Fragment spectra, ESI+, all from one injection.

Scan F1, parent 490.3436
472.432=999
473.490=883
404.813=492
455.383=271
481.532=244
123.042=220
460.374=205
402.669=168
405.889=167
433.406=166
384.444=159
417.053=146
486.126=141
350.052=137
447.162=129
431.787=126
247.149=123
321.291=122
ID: Tentative composition C29H49NO3P+. Another ion of the same compound would help confirm this. RT 36.8 min.

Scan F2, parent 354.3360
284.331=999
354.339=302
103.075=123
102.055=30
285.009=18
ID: Ion C22H44NO2+, likely [M+H]+ of C22H43NO2; structure open. Estimated probability 0.73. RT 39.4 min.
Peak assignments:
- 354.339 C22H44NO2+ (precursor)
- 284.331 C19H42N+ loss of C3H2O2
- 103.075 C5H11O2+

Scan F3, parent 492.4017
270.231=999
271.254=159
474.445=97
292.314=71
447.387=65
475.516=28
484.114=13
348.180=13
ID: Ion C28H55NNaO4+, likely [M+Na]+ of C28H55NO4; structure open. Another ion of the same compound would help confirm this. Estimated probability 0.89. RT 37.7 min.

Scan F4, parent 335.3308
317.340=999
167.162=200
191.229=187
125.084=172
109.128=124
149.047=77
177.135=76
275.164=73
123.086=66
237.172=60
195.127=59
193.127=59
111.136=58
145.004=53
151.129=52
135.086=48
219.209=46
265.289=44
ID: Composition C23H43O+; not identified further. This scan alone may not settle the call. Much of the strong signal is not assigned to this ion. RT 36.2 min.

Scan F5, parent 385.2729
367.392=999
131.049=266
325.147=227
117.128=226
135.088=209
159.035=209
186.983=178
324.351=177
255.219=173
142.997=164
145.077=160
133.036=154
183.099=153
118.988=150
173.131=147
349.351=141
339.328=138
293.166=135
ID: Tentative composition C25H37O3+. Much of the strong signal is not assigned to this ion. RT 38.0 min.

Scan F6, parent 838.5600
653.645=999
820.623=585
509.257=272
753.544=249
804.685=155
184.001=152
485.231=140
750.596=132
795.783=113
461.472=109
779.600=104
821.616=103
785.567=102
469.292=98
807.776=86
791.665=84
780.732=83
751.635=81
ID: Tentative composition C46H81NO10P+. Another ion of the same compound would help confirm this. Much of the strong signal is not assigned to this ion. RT 38.1 min.

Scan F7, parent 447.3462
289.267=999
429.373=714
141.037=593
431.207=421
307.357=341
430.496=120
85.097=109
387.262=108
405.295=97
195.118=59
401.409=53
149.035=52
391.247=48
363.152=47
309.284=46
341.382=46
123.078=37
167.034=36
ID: Tentative composition C28H47O4+. This scan alone may not settle the call. Much of the strong signal is not assigned to this ion. RT 39.1 min.

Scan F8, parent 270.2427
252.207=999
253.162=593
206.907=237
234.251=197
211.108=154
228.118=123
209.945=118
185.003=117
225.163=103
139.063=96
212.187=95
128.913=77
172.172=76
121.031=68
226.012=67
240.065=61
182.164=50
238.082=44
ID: Tentative composition C16H32NO2+. RT 37.9 min.

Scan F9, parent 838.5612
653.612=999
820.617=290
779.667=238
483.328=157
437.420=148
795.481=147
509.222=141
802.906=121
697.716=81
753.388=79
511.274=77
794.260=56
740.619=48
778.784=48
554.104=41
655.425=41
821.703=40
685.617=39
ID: Tentative composition C46H81NO10P+. This scan alone may not settle the call. Estimated probability 0.65. RT 39.2 min.
Peak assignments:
- 653.612 C44H79NO2+•

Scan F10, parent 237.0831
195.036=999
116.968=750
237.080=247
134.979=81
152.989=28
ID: Reads as calcium adduct ion (CaC8H21O3S+). Estimated probability 0.93. RT 37.3 min.

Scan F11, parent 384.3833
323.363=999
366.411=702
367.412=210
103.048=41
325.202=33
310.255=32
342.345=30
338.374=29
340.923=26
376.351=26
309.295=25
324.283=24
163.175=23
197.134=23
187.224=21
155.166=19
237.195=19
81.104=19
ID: Tentative composition C24H50NO2+. Much of the strong signal is not assigned to this ion. RT 39.6 min.

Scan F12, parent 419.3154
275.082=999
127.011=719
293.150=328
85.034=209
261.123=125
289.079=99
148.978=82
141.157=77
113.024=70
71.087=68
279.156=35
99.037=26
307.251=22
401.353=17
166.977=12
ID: Tentative composition C26H43O4+. This scan alone may not settle the call. Much of the strong signal is not assigned to this ion. RT 38.4 min.

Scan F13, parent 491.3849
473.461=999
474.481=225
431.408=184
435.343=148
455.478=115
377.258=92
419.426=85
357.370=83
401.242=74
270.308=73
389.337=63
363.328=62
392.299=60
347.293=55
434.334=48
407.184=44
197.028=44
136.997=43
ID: Tentative composition C29H51N2O4+. This scan alone may not settle the call. RT 40.2 min.

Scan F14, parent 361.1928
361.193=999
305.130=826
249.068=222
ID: Tentative composition C21H30O3P+. Estimated probability 0.63. RT 36.6 min.
Peak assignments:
- 361.193 C21H30O3P+ (precursor)
- 305.130 C17H22O3P+ loss of C4H8
- 249.068 C13H14O3P+
Chance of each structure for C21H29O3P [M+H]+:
- 19% CC(C)(C)c1ccc(OP(C)(=O)Oc2ccc(C(C)(C)C)cc2)cc1
- 3% CC(C)(C)c1ccccc1OP(C)(=O)Oc1ccccc1C(C)(C)C (in silico)
- 78% something else

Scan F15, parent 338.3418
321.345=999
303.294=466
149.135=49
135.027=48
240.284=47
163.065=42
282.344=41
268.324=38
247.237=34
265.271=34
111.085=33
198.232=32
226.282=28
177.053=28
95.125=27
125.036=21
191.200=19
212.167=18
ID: Tentative composition C22H44NO+. This scan alone may not settle the call. Much of the strong signal is not assigned to this ion. RT 38.2 min.

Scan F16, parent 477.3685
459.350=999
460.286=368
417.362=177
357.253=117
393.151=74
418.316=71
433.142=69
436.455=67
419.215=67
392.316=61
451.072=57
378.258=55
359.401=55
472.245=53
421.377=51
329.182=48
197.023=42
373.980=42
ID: Tentative composition C28H49N2O4+. This scan alone may not settle the call. RT 37.9 min.

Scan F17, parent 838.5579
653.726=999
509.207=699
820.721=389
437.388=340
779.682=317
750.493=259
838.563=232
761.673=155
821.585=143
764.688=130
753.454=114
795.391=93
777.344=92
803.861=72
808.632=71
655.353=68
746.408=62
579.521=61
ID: Tentative composition C46H81NO10P+. This scan alone may not settle the call. Much of the strong signal is not assigned to this ion. RT 37.1 min.

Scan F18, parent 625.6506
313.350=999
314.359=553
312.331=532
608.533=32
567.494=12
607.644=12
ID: Tentative composition C40H83N2O2+. The selected precursor is its M+2 isotope peak. RT 38.8 min.

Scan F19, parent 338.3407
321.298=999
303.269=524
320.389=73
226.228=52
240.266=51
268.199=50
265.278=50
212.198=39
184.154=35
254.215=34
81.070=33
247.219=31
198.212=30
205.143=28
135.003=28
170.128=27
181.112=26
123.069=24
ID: Composition C22H44NO+; not identified further. This scan alone may not settle the call. Much of the strong signal is not assigned to this ion. RT 39.3 min.

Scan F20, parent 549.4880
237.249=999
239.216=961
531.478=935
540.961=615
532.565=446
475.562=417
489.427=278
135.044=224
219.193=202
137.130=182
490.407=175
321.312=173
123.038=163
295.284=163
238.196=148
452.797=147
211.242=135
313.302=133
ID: Composition C35H65O4+; not identified further. This scan alone may not settle the call. RT 40.1 min.

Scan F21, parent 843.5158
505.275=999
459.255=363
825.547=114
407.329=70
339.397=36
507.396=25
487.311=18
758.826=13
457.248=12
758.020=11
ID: Tentative composition C46H77NaO10P+. This scan alone may not settle the call. RT 38.6 min.

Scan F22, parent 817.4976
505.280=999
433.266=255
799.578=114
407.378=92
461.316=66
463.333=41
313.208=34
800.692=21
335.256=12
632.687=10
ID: Tentative composition C44H75NaO10P+. This scan alone may not settle the call. RT 40.5 min.

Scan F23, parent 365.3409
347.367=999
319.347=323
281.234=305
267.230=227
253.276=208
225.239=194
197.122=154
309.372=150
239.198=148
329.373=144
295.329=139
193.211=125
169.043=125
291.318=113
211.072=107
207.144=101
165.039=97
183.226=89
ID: Composition C24H45O2+; not identified further. This scan alone may not settle the call. Much of the strong signal is not assigned to this ion. RT 36.9 min.

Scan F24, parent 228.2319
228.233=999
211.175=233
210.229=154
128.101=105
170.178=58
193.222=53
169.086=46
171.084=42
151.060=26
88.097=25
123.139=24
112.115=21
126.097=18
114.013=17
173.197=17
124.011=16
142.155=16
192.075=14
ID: Tentative composition C14H30NO+. This scan alone may not settle the call. RT 38.3 min.

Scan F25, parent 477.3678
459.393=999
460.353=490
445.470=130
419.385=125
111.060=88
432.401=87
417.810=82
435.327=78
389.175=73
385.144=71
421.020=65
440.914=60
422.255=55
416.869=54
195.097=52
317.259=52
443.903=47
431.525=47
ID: Tentative composition C28H49N2O4+. This scan alone may not settle the call. Much of the strong signal is not assigned to this ion. RT 39.0 min.

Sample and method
Source: Homo sapiens
Mass spectrometer: LTQ Orbitrap Velos
This injection: method: lipidomics, positive mode; time: 0 hours; material: Calu-3 2B4 cells; treatment: MERS-CoV expressing RFP infection
Project: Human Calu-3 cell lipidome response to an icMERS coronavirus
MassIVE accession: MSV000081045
